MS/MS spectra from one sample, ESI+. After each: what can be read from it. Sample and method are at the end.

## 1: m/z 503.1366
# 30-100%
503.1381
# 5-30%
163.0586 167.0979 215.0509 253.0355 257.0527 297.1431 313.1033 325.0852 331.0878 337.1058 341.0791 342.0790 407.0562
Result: Losses from the precursor: C6H10O5 to 341.0791. Observed at 0.5 min.

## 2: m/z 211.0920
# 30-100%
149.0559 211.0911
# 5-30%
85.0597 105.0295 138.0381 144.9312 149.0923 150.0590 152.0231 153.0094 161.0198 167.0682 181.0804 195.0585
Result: Tentative composition C9H16NaO4+. This scan alone may not settle the call. Estimated probability 0.77. Observed at 0.8 min.
Peaks: 105.0295 C5H6NaO+ (loss of C4H10O3); 149.0559 C7H10NaO2+ (loss of C2H6O2); 149.0923 C8H14NaO+ (loss of CH2O3); 211.0911 C9H16NaO4+ precursor

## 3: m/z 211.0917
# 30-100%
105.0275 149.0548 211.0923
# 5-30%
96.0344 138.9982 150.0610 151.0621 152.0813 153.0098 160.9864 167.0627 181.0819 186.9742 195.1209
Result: Tentative composition C9H16NaO4+. This scan alone may not settle the call. Much of the strong signal is not assigned to this ion. Observed at 0.8 min.

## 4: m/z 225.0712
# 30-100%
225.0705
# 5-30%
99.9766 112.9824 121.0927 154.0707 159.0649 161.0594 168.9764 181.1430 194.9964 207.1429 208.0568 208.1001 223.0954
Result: Tentative composition C9H14NaO5+. This ion alone may not settle the call. Observed at 1.0 min.

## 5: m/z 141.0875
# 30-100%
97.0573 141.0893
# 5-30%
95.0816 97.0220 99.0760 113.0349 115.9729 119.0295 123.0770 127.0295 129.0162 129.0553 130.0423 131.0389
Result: Tentative composition C6H14NaO2+. This scan alone may not settle the call. Much of the strong signal is not assigned to this ion. Observed at 1.0 min.

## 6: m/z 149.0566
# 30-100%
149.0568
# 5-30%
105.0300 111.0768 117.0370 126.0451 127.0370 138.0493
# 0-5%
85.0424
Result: Tentative composition C7H10NaO2+. This scan alone may not settle the call. Observed at 1.0 min.

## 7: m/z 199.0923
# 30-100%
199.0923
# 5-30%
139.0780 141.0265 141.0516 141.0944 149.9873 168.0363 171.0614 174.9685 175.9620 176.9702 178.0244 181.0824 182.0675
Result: The ion is C8H16NaO4+. This ion alone may not settle the call. Observed at 1.0 min.

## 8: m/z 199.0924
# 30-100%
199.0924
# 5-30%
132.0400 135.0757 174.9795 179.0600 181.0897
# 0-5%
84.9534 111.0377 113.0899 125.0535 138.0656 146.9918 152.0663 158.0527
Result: Tentative composition C8H16NaO4+. This ion alone may not settle the call. Observed at 1.0 min.

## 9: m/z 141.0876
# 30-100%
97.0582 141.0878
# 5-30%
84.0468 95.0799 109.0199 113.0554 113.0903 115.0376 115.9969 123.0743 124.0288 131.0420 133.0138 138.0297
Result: Tentative composition C6H14NaO2+. This scan alone may not settle the call. Much of the strong signal is not assigned to this ion. Observed at 1.0 min.

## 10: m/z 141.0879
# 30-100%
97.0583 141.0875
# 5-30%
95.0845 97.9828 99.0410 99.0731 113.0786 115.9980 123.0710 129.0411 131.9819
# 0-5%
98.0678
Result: Tentative composition C6H14NaO2+. This scan alone may not settle the call. Much of the strong signal is not assigned to this ion. Observed at 1.1 min.

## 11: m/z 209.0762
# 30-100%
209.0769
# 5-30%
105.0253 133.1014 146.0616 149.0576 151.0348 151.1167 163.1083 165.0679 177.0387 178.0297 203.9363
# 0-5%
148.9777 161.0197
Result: Tentative composition C9H14NaO4+. This scan alone may not settle the call. Observed at 1.1 min.

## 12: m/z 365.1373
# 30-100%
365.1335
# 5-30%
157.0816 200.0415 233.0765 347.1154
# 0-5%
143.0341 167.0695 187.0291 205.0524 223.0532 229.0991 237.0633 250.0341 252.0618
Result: [M+Na]+ of C20H22O5; best candidate, uncertain: Di(propylene glycol) dibenzoate, CC(COCC(C)OC(=O)c1ccccc1)OC(=O)c1ccccc1. This ion alone may not settle the call. Estimated probability 0.57. Observed at 1.1 min.
Peaks: 143.0341 C6H7O4+; 157.0816 C6H14NaO3+; 167.0695 C9H11O3+ (loss of C11H11NaO2); 233.0765 C11H14NaO4+ (loss of C9H8O); 365.1335 C20H22NaO5+ precursor

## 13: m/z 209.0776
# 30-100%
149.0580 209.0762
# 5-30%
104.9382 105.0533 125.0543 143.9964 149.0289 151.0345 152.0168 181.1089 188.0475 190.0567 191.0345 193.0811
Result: Tentative composition C9H14NaO4+. This scan alone may not settle the call. Observed at 1.1 min.

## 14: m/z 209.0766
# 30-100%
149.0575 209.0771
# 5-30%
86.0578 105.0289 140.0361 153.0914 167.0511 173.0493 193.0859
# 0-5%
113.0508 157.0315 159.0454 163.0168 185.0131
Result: Tentative composition C9H14NaO4+. This scan alone may not settle the call. Estimated probability 0.82. Observed at 1.1 min.
Peaks: 105.0289 C5H6NaO+ (loss of C4H8O3); 149.0575 C7H10NaO2+ (loss of C2H4O2); 209.0771 C9H14NaO4+ precursor

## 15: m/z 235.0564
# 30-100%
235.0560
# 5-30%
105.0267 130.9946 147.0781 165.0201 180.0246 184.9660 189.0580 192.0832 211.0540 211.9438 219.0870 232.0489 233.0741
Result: The ion is C10H12NaO5+. This ion alone may not settle the call. Observed at 1.2 min.

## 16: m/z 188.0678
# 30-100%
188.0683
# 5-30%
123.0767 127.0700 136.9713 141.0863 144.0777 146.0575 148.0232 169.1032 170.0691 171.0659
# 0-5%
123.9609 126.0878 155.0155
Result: Tentative composition C9H11NNaO2+. Observed at 1.3 min.

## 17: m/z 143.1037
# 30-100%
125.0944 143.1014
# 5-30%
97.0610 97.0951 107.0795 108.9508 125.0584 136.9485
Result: Losses from the precursor: C2H6O to 97.0610. Observed at 1.4 min.

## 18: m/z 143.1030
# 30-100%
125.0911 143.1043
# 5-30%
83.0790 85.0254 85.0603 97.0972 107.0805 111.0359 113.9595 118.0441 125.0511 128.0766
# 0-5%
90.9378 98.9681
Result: Tentative composition C6H16NaO2+. This ion alone may not settle the call. Observed at 1.4 min.

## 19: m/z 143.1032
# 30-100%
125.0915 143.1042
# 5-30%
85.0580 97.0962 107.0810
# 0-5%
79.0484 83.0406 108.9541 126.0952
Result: Tentative composition C6H16NaO2+. This ion alone may not settle the call. Estimated probability 0.77. Observed at 1.4 min.
Peaks: 125.0915 C6H14NaO+ (loss of H2O); 143.1042 C6H16NaO2+ precursor

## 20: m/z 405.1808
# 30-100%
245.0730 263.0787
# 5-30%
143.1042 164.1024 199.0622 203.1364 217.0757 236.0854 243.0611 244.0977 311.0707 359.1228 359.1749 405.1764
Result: Tentative composition C24H25N2O4+. This scan alone may not settle the call. Estimated probability 0.78. Observed at 1.4 min.
Peaks: 217.0757 C15H9N2+ (loss of C9H16O4); 244.0977 C14H14NO3+ (loss of C10H11NO); 263.0787 C16H11N2O2+ (loss of C8H14O2); 359.1228 C23H19O4+ (loss of CH6N2); 359.1749 C23H23N2O2+ (loss of CH2O2); 405.1764 C24H25N2O4+ precursor

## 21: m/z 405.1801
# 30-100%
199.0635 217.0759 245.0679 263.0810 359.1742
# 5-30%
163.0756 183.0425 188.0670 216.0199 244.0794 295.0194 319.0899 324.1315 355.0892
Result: Tentative composition C24H25N2O4+. This scan alone may not settle the call. Estimated probability 0.78. Observed at 1.4 min.
Peaks: 163.0756 C10H11O2+; 183.0425 C12H7O2+; 217.0759 C15H9N2+ (loss of C9H16O4); 245.0679 C16H9N2O+ (loss of C8H16O3); 263.0810 C16H11N2O2+ (loss of C8H14O2); 359.1742 C23H23N2O2+ (loss of CH2O2)

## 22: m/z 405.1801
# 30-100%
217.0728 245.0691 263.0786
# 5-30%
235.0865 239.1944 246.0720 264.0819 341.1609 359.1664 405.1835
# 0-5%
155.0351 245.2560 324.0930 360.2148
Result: Tentative composition C24H25N2O4+. This scan alone may not settle the call. Estimated probability 0.77. Observed at 1.4 min.
Peaks: 235.0865 C15H11N2O+ (loss of C9H14O3); 245.0691 C16H9N2O+ (loss of C8H16O3); 263.0786 C16H11N2O2+ (loss of C8H14O2); 405.1835 C24H25N2O4+ precursor

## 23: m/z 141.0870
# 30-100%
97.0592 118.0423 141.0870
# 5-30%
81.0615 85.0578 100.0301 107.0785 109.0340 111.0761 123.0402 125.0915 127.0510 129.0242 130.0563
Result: Tentative composition C6H14NaO2+. This scan alone may not settle the call. Much of the strong signal is not assigned to this ion. Observed at 1.6 min.

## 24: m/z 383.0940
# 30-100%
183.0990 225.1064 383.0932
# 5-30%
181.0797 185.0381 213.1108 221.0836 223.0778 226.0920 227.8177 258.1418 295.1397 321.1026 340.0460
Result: Tentative composition C15H20NaO10+. This scan alone may not settle the call. Much of the strong signal is not assigned to this ion. Observed at 1.7 min.

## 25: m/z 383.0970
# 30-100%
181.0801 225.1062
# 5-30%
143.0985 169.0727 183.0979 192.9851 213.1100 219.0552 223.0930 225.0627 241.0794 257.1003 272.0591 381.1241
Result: Tentative composition C15H20NaO10+. This scan alone may not settle the call. Observed at 1.7 min.

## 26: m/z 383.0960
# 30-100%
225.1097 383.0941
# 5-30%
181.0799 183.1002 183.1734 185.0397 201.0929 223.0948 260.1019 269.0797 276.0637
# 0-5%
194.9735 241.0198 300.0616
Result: Tentative composition C15H20NaO10+. This scan alone may not settle the call. Observed at 1.7 min.

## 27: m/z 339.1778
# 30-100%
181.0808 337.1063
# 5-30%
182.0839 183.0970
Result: Tentative composition C16H28NaO6+. Estimated probability 0.52. Observed at 1.8 min.
Peaks: 181.0808 C8H14NaO3+ (loss of C8H14O3); 183.0970 C8H16NaO3+ (loss of C8H12O3)

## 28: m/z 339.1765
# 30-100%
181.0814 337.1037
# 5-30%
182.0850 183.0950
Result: Tentative composition C16H28NaO6+. Observed at 1.8 min.

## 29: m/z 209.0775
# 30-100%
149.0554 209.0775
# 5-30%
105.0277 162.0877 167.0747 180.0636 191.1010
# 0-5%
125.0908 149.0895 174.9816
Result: Tentative composition C9H14NaO4+. This scan alone may not settle the call. Estimated probability 0.79. Observed at 1.8 min.
Peaks: 149.0554 C7H10NaO2+ (loss of C2H4O2); 209.0775 C9H14NaO4+ precursor

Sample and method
Sample origin: Homo sapiens
Mass spectrometer: maXis
Material: skin
Clinical group: healthy
Data set: DrugMetabolism
